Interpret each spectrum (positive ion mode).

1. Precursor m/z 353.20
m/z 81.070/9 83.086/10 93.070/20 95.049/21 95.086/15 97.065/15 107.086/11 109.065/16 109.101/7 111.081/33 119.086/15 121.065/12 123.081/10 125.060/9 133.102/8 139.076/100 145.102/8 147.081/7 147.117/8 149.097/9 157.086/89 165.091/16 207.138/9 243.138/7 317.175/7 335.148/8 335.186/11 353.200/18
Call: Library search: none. No confident formula. By mass alone: 121.065 C8H9O+, 119.086 C9H11+, 111.081 C7H11O+, 109.065 C7H9O+, 97.065 C6H9O+, 95.086 C7H11+, 95.049 C6H7O+, 93.070 C7H9+. It comes off at 419 s.

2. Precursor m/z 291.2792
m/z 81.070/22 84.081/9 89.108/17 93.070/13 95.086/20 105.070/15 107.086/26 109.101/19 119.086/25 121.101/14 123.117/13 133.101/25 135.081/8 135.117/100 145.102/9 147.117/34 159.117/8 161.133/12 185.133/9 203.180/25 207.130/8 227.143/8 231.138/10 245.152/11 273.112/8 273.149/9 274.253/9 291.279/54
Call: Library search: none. No confident formula. By mass alone: 147.117 C11H15+, 135.117 C10H15+, 133.101 C10H13+, 119.086 C9H11+, 109.101 C8H13+, 107.086 C8H11+, 95.086 C7H11+, 81.070 C6H9+. It comes off at 419 s.

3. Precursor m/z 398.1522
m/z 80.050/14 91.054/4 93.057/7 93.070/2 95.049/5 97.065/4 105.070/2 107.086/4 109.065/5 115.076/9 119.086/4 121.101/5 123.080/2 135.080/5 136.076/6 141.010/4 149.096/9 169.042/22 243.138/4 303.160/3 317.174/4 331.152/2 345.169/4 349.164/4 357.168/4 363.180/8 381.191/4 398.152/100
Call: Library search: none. No confident formula. By mass alone: 149.096 C10H13O+, 136.076 C8H10NO+, 121.101 C9H13+, 115.076 C6H11O2+, 109.065 C7H9O+, 107.086 C8H11+, 91.054 C7H7+, 80.050 C5H6N+. It comes off at 429 s.

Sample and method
Organism listed for the study: Pseudonitzschia
Mass spectrometer: Q-Exactive
Preparation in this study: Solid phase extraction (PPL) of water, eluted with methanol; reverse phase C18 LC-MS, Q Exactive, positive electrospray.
Run details: extract: unfiltered; material: coastal seawater dissolved organic matter; setting: coastal seawater site
Project: Pseudonitzschia Metabolomes
